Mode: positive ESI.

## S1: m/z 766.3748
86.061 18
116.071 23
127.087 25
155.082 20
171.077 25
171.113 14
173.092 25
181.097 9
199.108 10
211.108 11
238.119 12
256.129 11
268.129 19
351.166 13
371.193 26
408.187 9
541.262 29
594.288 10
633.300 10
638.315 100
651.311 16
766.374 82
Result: Tentative composition C33H52N9O12+. RT 1.4 min.
Assigned peaks: m/z 766.374 precursor; m/z 633.300 C28H41N8O9+; m/z 541.262 C23H37N6O9+; m/z 268.129 C12H18N3O4+; m/z 256.129 C11H18N3O4+; m/z 238.119 C11H16N3O3+; m/z 211.108 C10H15N2O3+; m/z 199.108 C9H15N2O3+; m/z 181.097 C9H13N2O2+; m/z 173.092 C7H13N2O3+; m/z 171.113 C8H15N2O2+; m/z 171.077 C7H11N2O3+; m/z 155.082 C7H11N2O2+; m/z 127.087 C6H11N2O+; m/z 116.071 C5H10NO2+; m/z 86.061 C4H8NO+

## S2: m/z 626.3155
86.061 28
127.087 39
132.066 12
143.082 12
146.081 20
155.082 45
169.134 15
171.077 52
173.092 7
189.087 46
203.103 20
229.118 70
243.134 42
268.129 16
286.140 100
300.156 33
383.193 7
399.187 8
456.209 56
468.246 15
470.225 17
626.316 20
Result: Ion C27H44N7O10+, likely [M+H]+ of C27H43N7O10; structure open. RT 1.3 min.
Assigned peaks: m/z 626.316 precursor; m/z 470.225 C20H32N5O8+; m/z 468.246 C21H34N5O7+; m/z 456.209 C19H30N5O8+; m/z 300.156 C13H22N3O5+; m/z 286.140 C12H20N3O5+; m/z 268.129 C12H18N3O4+; m/z 243.134 C11H19N2O4+; m/z 229.118 C10H17N2O4+; m/z 203.103 C8H15N2O4+; m/z 189.087 C7H13N2O4+; m/z 173.092 C7H13N2O3+; m/z 171.077 C7H11N2O3+; m/z 169.134 C9H17N2O+; m/z 155.082 C7H11N2O2+; m/z 146.081 C6H12NO3+; m/z 143.082 C6H11N2O2+; m/z 132.066 C5H10NO3+; m/z 127.087 C6H11N2O+; m/z 86.061 C4H8NO+

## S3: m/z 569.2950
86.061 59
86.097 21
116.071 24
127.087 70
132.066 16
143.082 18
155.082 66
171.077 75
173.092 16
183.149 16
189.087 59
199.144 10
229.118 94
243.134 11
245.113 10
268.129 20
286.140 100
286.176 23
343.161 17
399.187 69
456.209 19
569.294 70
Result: Ion C25H41N6O9+, likely [M+H]+ of C25H40N6O9; structure open. RT 1.3 min.
Candidates for C25H40N6O9 [M+H]+, with the chance of each: CC(C)CC(NC(=O)CN)C(=O)N1CC(O)CC1C(=O)NCC(=O)N1CCCC1C(=O)N1CC(O)CC1C(=O)O (in silico), p=8%; CCC(C)C(NC(=O)CN)C(=O)N1CC(O)CC1C(=O)NCC(=O)N1CCCC1C(=O)N1CC(O)CC1C(=O)O (in silico), p=3%; none of these, p=89%
Assigned peaks: m/z 569.294 precursor; m/z 456.209 C19H30N5O8+; m/z 399.187 C17H27N4O7+; m/z 343.161 C14H23N4O6+; m/z 286.176 C13H24N3O4+; m/z 286.140 C12H20N3O5+; m/z 268.129 C12H18N3O4+; m/z 245.113 C10H17N2O5+; m/z 243.134 C11H19N2O4+; m/z 229.118 C10H17N2O4+; m/z 199.144 C10H19N2O2+; m/z 189.087 C7H13N2O4+; m/z 183.149 C10H19N2O+; m/z 173.092 C7H13N2O3+; m/z 171.077 C7H11N2O3+; m/z 155.082 C7H11N2O2+; m/z 143.082 C6H11N2O2+; m/z 132.066 C5H10NO3+; m/z 127.087 C6H11N2O+; m/z 116.071 C5H10NO2+; m/z 86.097 C5H12N+; m/z 86.061 C4H8NO+

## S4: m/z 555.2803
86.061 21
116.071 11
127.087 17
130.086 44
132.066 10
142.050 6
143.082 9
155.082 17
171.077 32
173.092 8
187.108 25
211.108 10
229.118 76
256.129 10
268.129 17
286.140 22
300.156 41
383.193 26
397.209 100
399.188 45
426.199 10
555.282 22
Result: Ion C24H39N6O9+, likely [M+H]+ of C24H38N6O9; structure open. A better scan would help confirm this. RT 1.3 min.
Candidates for C24H38N6O9 [M+H]+, with the chance of each: CC(C)C(NC(=O)CN)C(=O)N1CC(O)CC1C(=O)NCC(=O)N1CCCC1C(=O)N1CC(O)CC1C(=O)O (in silico), p=11%; none of these, p=89%
Assigned peaks: m/z 555.282 precursor; m/z 426.199 C18H28N5O7+; m/z 399.188 C17H27N4O7+; m/z 397.209 C18H29N4O6+; m/z 383.193 C17H27N4O6+; m/z 300.156 C13H22N3O5+; m/z 286.140 C12H20N3O5+; m/z 268.129 C12H18N3O4+; m/z 256.129 C11H18N3O4+; m/z 229.118 C10H17N2O4+; m/z 211.108 C10H15N2O3+; m/z 187.108 C8H15N2O3+; m/z 173.092 C7H13N2O3+; m/z 171.077 C7H11N2O3+; m/z 155.082 C7H11N2O2+; m/z 143.082 C6H11N2O2+; m/z 142.050 C6H8NO3+; m/z 132.066 C5H10NO3+; m/z 130.086 C6H12NO2+; m/z 127.087 C6H11N2O+; m/z 116.071 C5H10NO2+; m/z 86.061 C4H8NO+

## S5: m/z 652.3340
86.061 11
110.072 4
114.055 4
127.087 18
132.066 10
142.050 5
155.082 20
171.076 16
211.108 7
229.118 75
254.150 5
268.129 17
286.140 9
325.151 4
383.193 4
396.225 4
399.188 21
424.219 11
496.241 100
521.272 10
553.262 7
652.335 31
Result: Ion C29H46N7O10+, likely [M+H]+ of C29H45N7O10; structure open. RT 1.3 min.
Assigned peaks: m/z 652.335 precursor; m/z 553.262 C24H37N6O9+ loss of C5H9NO; m/z 521.272 C24H37N6O7+; m/z 496.241 C22H34N5O8+; m/z 399.188 C17H27N4O7+; m/z 286.140 C12H20N3O5+; m/z 268.129 C12H18N3O4+; m/z 254.150 C12H20N3O3+; m/z 229.118 C10H17N2O4+; m/z 211.108 C10H15N2O3+; m/z 171.076 C7H11N2O3+; m/z 155.082 C7H11N2O2+; m/z 142.050 C6H8NO3+; m/z 132.066 C5H10NO3+; m/z 127.087 C6H11N2O+; m/z 114.055 C5H8NO2+; m/z 86.061 C4H8NO+

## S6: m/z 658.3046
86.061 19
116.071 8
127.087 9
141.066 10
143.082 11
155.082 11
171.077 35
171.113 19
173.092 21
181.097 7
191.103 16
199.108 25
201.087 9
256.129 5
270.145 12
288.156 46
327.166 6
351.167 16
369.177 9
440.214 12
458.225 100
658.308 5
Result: Tentative composition C27H44N7O12+. This ion alone may not settle the call. RT 1.3 min.
Assigned peaks: m/z 658.308 precursor; m/z 288.156 C12H22N3O5+; m/z 270.145 C12H20N3O4+; m/z 256.129 C11H18N3O4+; m/z 201.087 C8H13N2O4+; m/z 199.108 C9H15N2O3+; m/z 191.103 C7H15N2O4+; m/z 181.097 C9H13N2O2+; m/z 173.092 C7H13N2O3+; m/z 171.113 C8H15N2O2+; m/z 171.077 C7H11N2O3+; m/z 155.082 C7H11N2O2+; m/z 143.082 C6H11N2O2+; m/z 141.066 C6H9N2O2+; m/z 127.087 C6H11N2O+; m/z 116.071 C5H10NO2+; m/z 86.061 C4H8NO+

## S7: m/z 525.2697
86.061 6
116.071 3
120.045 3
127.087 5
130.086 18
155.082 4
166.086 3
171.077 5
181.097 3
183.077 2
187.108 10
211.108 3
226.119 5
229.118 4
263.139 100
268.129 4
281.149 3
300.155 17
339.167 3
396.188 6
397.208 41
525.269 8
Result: Possibly a dimer of the ion at 263.139. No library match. No confident formula. By mass alone: 171.077 C7H11N2O3+, 130.086 C6H12NO2+, 127.087 C6H11N2O+, 86.061 C4H8NO+. RT 1.4 min.

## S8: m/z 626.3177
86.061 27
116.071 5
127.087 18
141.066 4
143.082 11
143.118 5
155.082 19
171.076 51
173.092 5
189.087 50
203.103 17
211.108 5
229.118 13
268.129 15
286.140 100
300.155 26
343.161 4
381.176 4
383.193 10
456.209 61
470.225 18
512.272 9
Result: Ion C27H44N7O10+, likely [M+H]+ of C27H43N7O10; structure open. RT 1.4 min.
Assigned peaks: m/z 512.272 C23H38N5O8+; m/z 470.225 C20H32N5O8+; m/z 456.209 C19H30N5O8+; m/z 300.155 C13H22N3O5+; m/z 286.140 C12H20N3O5+; m/z 268.129 C12H18N3O4+; m/z 229.118 C10H17N2O4+; m/z 211.108 C10H15N2O3+; m/z 203.103 C8H15N2O4+; m/z 189.087 C7H13N2O4+; m/z 173.092 C7H13N2O3+; m/z 171.076 C7H11N2O3+; m/z 155.082 C7H11N2O2+; m/z 143.118 C7H15N2O+; m/z 143.082 C6H11N2O2+; m/z 141.066 C6H9N2O2+; m/z 127.087 C6H11N2O+; m/z 116.071 C5H10NO2+; m/z 86.061 C4H8NO+

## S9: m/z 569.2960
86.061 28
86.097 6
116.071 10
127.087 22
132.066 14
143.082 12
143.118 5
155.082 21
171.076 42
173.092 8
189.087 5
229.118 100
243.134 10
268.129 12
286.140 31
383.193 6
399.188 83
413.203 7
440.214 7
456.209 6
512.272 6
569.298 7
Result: Ion C25H41N6O9+, likely [M+H]+ of C25H40N6O9; structure open. RT 1.4 min.
Candidates for C25H40N6O9 [M+H]+, with the chance of each: CC(C)CC(NC(=O)CN)C(=O)N1CC(O)CC1C(=O)NCC(=O)N1CCCC1C(=O)N1CC(O)CC1C(=O)O (in silico), p=8%; CCC(C)C(NC(=O)CN)C(=O)N1CC(O)CC1C(=O)NCC(=O)N1CCCC1C(=O)N1CC(O)CC1C(=O)O (in silico), p=3%; none of these, p=89%
Assigned peaks: m/z 569.298 precursor; m/z 512.272 C23H38N5O8+ loss of C2H3NO; m/z 456.209 C19H30N5O8+; m/z 440.214 C19H30N5O7+; m/z 413.203 C18H29N4O7+; m/z 399.188 C17H27N4O7+; m/z 383.193 C17H27N4O6+; m/z 286.140 C12H20N3O5+; m/z 268.129 C12H18N3O4+; m/z 243.134 C11H19N2O4+; m/z 229.118 C10H17N2O4+; m/z 189.087 C7H13N2O4+; m/z 173.092 C7H13N2O3+; m/z 171.076 C7H11N2O3+; m/z 155.082 C7H11N2O2+; m/z 143.118 C7H15N2O+; m/z 143.082 C6H11N2O2+; m/z 132.066 C5H10NO3+; m/z 127.087 C6H11N2O+; m/z 116.071 C5H10NO2+; m/z 86.097 C5H12N+; m/z 86.061 C4H8NO+

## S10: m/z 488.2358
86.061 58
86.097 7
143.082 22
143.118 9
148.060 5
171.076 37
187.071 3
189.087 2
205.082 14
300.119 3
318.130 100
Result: Tentatively CC(C)CC(NC(=O)CN)C(=O)N1CC(O)CC1C(=O)NCC(=O)NC(CCC(=O)O)C(=O)O or a related isomer (C20H33N5O9, [M+H]+). Class: Carboxylic acids and derivatives. RT 1.3 min.
Candidates for C20H33N5O9 [M+H]+, with the chance of each: CC(C)CC(NC(=O)CN)C(=O)N1CC(O)CC1C(=O)NCC(=O)NC(CCC(=O)O)C(=O)O, p=41%; CCC(C)C(NC(=O)CN)C(=O)N1CC(O)CC1C(=O)NCC(=O)NC(CCC(=O)O)C(=O)O (in silico), p=4%; none of these, p=55%
Assigned peaks: m/z 318.130 C12H20N3O7+; m/z 205.082 C7H13N2O5+; m/z 171.076 C7H11N2O3+; m/z 148.060 C5H10NO4+; m/z 143.118 C7H15N2O+; m/z 143.082 C6H11N2O2+; m/z 86.097 C5H12N+; m/z 86.061 C4H8NO+

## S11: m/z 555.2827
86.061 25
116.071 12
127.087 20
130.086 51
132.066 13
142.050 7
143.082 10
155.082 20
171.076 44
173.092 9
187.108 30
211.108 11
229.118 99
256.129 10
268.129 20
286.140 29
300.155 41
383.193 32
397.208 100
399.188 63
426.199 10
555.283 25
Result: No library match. Tentative formulas, best first: C29H39N4O7+, score 0.21. By mass alone: 173.092 C7H13N2O3+, 171.076 C7H11N2O3+, 155.082 C7H11N2O2+, 143.082 C6H11N2O2+, 142.050 C6H8NO3+, 132.066 C5H10NO3+, 130.086 C6H12NO2+, 127.087 C6H11N2O+, 116.071 C5H10NO2+, 86.061 C4H8NO+. RT 1.4 min.

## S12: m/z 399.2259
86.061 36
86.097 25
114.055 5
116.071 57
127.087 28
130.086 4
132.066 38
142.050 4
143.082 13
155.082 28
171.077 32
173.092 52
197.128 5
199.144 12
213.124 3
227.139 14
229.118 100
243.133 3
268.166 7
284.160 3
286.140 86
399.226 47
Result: Tentative composition C18H31N4O6+. RT 1.3 min.
Assigned peaks: m/z 399.226 precursor; m/z 286.140 C12H20N3O5+; m/z 268.166 C13H22N3O3+; m/z 229.118 C10H17N2O4+; m/z 227.139 C11H19N2O3+; m/z 199.144 C10H19N2O2+; m/z 197.128 C10H17N2O2+; m/z 173.092 C7H13N2O3+; m/z 171.077 C7H11N2O3+; m/z 155.082 C7H11N2O2+; m/z 143.082 C6H11N2O2+; m/z 142.050 C6H8NO3+; m/z 132.066 C5H10NO3+; m/z 127.087 C6H11N2O+; m/z 116.071 C5H10NO2+; m/z 114.055 C5H8NO2+; m/z 86.097 C5H12N+; m/z 86.061 C4H8NO+

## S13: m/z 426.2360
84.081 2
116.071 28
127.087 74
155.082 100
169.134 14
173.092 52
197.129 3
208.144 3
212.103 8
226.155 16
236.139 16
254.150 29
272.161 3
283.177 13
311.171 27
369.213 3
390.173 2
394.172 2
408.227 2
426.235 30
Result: Likely CC(C)C(NC(=O)C1CCCN1C(=O)CN)C(=O)NCC(=O)N1CCCC1C(=O)O or a close isomer (C19H31N5O6, [M+H]+). Class: Polypeptides. RT 1.3 min.
Candidates for C19H31N5O6 [M+H]+, with the chance of each: CC(C)C(NC(=O)C1CCCN1C(=O)CN)C(=O)NCC(=O)N1CCCC1C(=O)O, p=74%; none of these, p=26%
Assigned peaks: m/z 426.235 precursor; m/z 311.171 C14H23N4O4+; m/z 283.177 C13H23N4O3+; m/z 254.150 C12H20N3O3+; m/z 236.139 C12H18N3O2+; m/z 226.155 C11H20N3O2+; m/z 212.103 C9H14N3O3+; m/z 173.092 C7H13N2O3+; m/z 169.134 C9H17N2O+; m/z 155.082 C7H11N2O2+; m/z 127.087 C6H11N2O+; m/z 116.071 C5H10NO2+

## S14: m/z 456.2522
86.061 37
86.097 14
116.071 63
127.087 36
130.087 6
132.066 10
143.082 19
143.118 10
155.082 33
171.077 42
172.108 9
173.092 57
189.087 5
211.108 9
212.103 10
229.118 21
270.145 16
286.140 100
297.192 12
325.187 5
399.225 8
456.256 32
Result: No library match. Tentative formulas, best first: C22H38N3O5S+, score 0.34. By mass alone: 173.092 C7H13N2O3+, 172.108 C7H14N3O2+, 171.077 C7H11N2O3+, 155.082 C7H11N2O2+, 143.118 C7H15N2O+, 143.082 C6H11N2O2+, 132.066 C5H10NO3+, 130.087 C6H12NO2+, 127.087 C6H11N2O+, 116.071 C5H10NO2+, 86.097 C5H12N+, 86.061 C4H8NO+. RT 1.4 min.

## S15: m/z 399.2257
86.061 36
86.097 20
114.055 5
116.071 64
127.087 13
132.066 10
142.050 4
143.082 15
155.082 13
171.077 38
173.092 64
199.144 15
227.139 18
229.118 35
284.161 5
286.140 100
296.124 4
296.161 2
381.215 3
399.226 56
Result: Tentative composition C18H31N4O6+. RT 1.4 min.
Assigned peaks: m/z 399.226 precursor; m/z 286.140 C12H20N3O5+; m/z 284.161 C13H22N3O4+; m/z 229.118 C10H17N2O4+; m/z 227.139 C11H19N2O3+; m/z 199.144 C10H19N2O2+; m/z 173.092 C7H13N2O3+; m/z 171.077 C7H11N2O3+; m/z 155.082 C7H11N2O2+; m/z 143.082 C6H11N2O2+; m/z 142.050 C6H8NO3+; m/z 132.066 C5H10NO3+; m/z 127.087 C6H11N2O+; m/z 116.071 C5H10NO2+; m/z 114.055 C5H8NO2+; m/z 86.097 C5H12N+; m/z 86.061 C4H8NO+

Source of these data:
Species: Alteromonas
Acquired on: Q Exactive
Sample metadata: extract: PPL SPE, acidified to pH 2; genotype: wild type; medium: iron-supplemented medium
Study: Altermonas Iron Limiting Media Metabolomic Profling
